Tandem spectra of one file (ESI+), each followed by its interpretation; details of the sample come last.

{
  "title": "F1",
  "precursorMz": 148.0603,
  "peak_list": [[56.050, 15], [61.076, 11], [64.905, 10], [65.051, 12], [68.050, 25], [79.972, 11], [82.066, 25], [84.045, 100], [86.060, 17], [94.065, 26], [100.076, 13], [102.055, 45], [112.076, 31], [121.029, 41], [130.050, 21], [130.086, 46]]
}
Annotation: [M+H]+ of C5H9NO4; best candidate, uncertain: glutamic acid, NC(CCC(=O)O)C(=O)O. This spectrum alone may not be enough to confirm it. The spectrum may be mixed. RT 13.0 min. CE 35.
Possible structures for C5H9NO4 [M+H]+ (probability): glutamic acid, NC(CCC(=O)O)C(=O)O (59%) | none of these (41%)
Peak formulas, by exact mass: 130.050: C5H8NO3+ | 102.055: C4H8NO2+ | 86.060: C4H8NO+ | 84.045: C4H6NO+ | 68.050: C4H6N+ | 56.050: C3H6N+

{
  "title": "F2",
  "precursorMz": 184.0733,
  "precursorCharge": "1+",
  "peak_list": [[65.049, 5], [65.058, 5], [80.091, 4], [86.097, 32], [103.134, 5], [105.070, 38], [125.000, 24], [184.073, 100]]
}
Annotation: Best ion formula, uncertain: C5H15NO4P+. RT 12.3 min. CE 35.
Peak formulas, by exact mass: 184.073: precursor | 125.000: C2H6O4P+ | 86.097: C5H12N+

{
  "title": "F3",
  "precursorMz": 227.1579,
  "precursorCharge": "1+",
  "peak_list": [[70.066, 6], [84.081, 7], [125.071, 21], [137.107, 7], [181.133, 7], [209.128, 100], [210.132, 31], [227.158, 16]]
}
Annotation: Likely formula C11H19N3O2 ([M+H]+, ion C11H20N3O2+). Class: Carboxylic acids and derivatives. What was isolated is the M+1 isotope of that ion. RT 13.0 min. CE 35.

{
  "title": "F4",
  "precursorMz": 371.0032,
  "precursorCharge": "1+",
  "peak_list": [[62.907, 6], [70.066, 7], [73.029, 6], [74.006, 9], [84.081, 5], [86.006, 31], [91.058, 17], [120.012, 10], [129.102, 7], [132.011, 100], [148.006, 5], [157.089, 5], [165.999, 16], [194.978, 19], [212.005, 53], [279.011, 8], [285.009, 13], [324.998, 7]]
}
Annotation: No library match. No confident formula. Small ions: 129.102 C6H13N2O+, 84.081 C5H10N+, 73.029 C3H5O2+, 70.066 C4H8N+. RT 12.9 min. CE 35.

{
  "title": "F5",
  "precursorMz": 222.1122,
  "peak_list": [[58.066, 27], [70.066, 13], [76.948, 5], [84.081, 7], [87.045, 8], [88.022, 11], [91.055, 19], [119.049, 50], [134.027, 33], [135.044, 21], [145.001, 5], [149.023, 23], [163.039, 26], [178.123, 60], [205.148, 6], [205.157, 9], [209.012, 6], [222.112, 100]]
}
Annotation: Composition C12H16NO3+; not identified further. This scan alone may not settle the call. RT 12.2 min. CE 35.
Peak formulas, by exact mass: 222.112: precursor | 178.123: C11H16NO+ | 163.039: C9H7O3+ | 149.023: C8H5O3+ | 135.044: C8H7O2+ | 119.049: C8H7O+ | 91.055: C7H7+ | 87.045: C4H7O2+ | 84.081: C5H10N+ | 70.066: C4H8N+ | 58.066: C3H8N+

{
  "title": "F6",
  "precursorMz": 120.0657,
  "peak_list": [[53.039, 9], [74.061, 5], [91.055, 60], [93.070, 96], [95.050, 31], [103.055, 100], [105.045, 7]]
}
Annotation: Composition C4H10NO3+; not identified further. Some main peaks are unassigned, so the spectrum may be mixed. RT 13.1 min. CE 35.

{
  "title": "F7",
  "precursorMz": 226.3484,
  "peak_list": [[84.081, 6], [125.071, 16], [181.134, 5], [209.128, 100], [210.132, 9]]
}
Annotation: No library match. No confident formula. The spectrum may be mixed. RT 12.7 min. CE 35.

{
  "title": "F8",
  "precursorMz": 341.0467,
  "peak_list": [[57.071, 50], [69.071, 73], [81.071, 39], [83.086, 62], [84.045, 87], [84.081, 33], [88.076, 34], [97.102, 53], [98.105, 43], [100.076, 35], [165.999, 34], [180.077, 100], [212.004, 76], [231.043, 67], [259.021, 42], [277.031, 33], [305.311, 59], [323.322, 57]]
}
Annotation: Likely formula C10H16N2O7S2 ([M+H]+, ion C10H17N2O7S2+). The spectrum may be mixed. RT 12.1 min. CE 35.
Possible structures for C10H16N2O7S2 [M+H]+ (probability): NC(CCC(=O)NC(CSSCC(=O)O)C(=O)O)C(=O)O (in silico) (11%) | none of these (89%)
Peak formulas, by exact mass: 277.031: C9H13N2O4S2+ | 259.021: C9H11N2O3S2+ | 231.043: C8H11N2O4S+ | 100.076: C5H10NO+ | 97.102: C7H13+ | 88.076: C4H10NO+ | 84.081: C5H10N+ | 84.045: C4H6NO+ | 83.086: C6H11+ | 81.071: C6H9+ | 69.071: C5H9+ | 57.071: C4H9+

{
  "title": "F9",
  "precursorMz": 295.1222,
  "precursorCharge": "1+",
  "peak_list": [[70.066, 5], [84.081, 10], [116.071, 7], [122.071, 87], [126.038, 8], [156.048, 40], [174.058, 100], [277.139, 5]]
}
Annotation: Likely formula C13H19N4O2S ([M]+, ion C13H19N4O2S+). Class: Diazines. RT 13.1 min. CE 35.
Possible structures for C13H19N4O2S [M]+ (probability): Cc1ncc(C[n+]2c(CO)sc(CCO)c2C)c(N)n1 (in silico) (10%) | Cc1ncc(C[n+]2csc(CCOCO)c2C)c(N)n1 (8%) | Cc1ncc(C[n+]2cc(CCO)sc2CCO)c(N)n1 (in silico) (3%) | none of these (79%)
Peak formulas, by exact mass: 174.058: C7H12NO2S+ | 156.048: C7H10NOS+ | 126.038: C6H8NS+ | 122.071: C6H8N3+ | 116.071: C5H10NO2+ | 84.081: C5H10N+ | 70.066: C4H8N+

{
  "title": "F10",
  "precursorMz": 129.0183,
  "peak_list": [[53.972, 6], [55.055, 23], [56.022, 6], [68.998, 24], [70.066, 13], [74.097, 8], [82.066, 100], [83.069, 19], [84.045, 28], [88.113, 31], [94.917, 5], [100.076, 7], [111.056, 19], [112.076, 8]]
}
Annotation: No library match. No confident formula. Precursor loses C2H4O2 to 68.998. RT 12.7 min. CE 35.

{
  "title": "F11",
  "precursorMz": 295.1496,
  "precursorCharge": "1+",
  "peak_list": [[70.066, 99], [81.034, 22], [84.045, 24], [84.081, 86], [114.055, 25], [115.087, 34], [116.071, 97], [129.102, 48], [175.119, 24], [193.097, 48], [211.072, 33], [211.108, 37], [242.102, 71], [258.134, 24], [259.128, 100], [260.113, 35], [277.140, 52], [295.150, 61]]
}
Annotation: Likely formula C11H22N2O7 ([M+H]+, ion C11H23N2O7+). RT 12.1 min. CE 35.
Possible structures for C11H22N2O7 [M+H]+ (probability): NCCCC(NCC(=O)C(O)C(O)C(O)CO)C(=O)O (12%) | NC(CCCNCC(=O)C(O)C(O)C(O)CO)C(=O)O (in silico) (8%) | none of these (80%)
Peak formulas, by exact mass: 295.150: precursor | 277.140: C11H21N2O6+ | 260.113: C11H18NO6+ | 242.102: C11H16NO5+ | 211.108: C10H15N2O3+ | 211.072: C9H11N2O4+ | 193.097: C10H13N2O2+ | 129.102: C6H13N2O+ | 116.071: C5H10NO2+ | 115.087: C5H11N2O+ | 114.055: C5H8NO2+ | 84.081: C5H10N+ | 84.045: C4H6NO+ | 81.034: C5H5O+ | 70.066: C4H8N+

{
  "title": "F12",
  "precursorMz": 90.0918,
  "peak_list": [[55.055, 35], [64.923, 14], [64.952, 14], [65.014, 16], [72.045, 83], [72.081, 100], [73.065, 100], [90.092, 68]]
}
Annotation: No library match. No confident formula. Precursor loses NH3 to 73.065, H2O to 72.081, H2O + NH3 to 55.055. Small ions: 73.065 C4H9O+, 72.081 C4H10N+. RT 13.1 min. CE 35.

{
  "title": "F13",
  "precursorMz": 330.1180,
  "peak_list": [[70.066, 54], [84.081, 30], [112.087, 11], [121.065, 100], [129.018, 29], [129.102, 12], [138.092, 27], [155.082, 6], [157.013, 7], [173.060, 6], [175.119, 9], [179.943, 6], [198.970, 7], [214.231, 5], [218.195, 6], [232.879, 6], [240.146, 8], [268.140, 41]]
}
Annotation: Likely formula C14H19NO8 ([M+H]+, ion C14H20NO8+). The spectrum may be mixed. RT 13.1 min. CE 35.
Possible structures for C14H19NO8 [M+H]+ (probability): O=C(O)C(O)C(O)C(O)C(O)C(=O)NCCc1ccc(O)cc1 (in silico) (15%) | NCCc1ccc(OC(=O)C(O)C(O)C(O)C(O)C(=O)O)cc1 (in silico) (3%) | none of these (82%)
Peak formulas, by exact mass: 173.060: C11H9O2+ | 157.013: C6H5O5+ | 138.092: C8H12NO+ | 129.018: C5H5O4+ | 121.065: C8H9O+ | 84.081: C5H10N+ | 70.066: C4H8N+

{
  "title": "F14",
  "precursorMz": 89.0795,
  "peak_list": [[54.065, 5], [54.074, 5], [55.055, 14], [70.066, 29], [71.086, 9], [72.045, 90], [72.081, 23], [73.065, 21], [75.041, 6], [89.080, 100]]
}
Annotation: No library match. No confident formula. The spectrum may be mixed. RT 13.1 min. CE 35.

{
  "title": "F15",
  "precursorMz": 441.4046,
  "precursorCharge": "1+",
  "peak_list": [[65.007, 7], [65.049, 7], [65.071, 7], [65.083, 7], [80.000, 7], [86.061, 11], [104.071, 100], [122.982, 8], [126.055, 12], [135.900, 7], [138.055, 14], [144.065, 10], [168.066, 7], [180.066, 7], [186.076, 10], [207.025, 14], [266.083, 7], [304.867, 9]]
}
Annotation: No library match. Candidate ion formulas, none certain: C26H53N2O3+ 0.68. Top candidate: [M+H]+ of C26H52N2O3. Under C26H53N2O3+: fragments: 144.065 C6H10NO3+, 138.055 C7H8NO2+, 126.055 C6H8NO2+, 104.071 C4H10NO2+, 86.061 C4H8NO+. RT 12.8 min. CE 35.

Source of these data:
Organism: Bacteroides thetaiotaomicron
Instrument: Thermo Q-Exactive HF
Study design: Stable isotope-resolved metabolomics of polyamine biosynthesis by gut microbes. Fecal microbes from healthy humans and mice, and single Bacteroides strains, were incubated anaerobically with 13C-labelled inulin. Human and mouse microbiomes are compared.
Sample metadata: strain: ATCC 29148; treatment: 13C-labelled inulin tracer; material: microbial cells; method: HILIC-HRMS; time: 24 h
Study: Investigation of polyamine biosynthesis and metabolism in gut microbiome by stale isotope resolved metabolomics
